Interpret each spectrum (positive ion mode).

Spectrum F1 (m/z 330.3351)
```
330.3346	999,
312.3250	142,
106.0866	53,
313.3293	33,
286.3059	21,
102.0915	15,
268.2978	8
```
Precursor loses H2O to 312.3250. By mass alone: 106.0866 C4H12NO2+, 102.0915 C5H12NO+. No formula scored well. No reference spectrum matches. RT 6.0 min.

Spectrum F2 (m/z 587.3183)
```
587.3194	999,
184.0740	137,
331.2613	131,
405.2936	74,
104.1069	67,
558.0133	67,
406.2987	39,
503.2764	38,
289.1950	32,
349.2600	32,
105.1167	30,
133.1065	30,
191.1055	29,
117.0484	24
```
By mass alone: 104.1069 C5H14NO+. Possible markers: 104.1069 (choline). No formula scored well. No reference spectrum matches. RT 6.1 min.

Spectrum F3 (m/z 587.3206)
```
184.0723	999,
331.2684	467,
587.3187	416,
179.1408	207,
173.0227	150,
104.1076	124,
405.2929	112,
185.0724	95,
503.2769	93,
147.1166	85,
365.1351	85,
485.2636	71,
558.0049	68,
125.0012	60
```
By mass alone: 147.1166 C11H15+, 104.1076 C5H14NO+. No formula scored well. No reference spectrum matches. RT 6.2 min.

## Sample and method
Species named by the depositors: Coral
Instrument: Q Exactive
Material: whole coral
Dataset: Coral Organelles
Keywords: Coral, non-targted metabolomics
Accession: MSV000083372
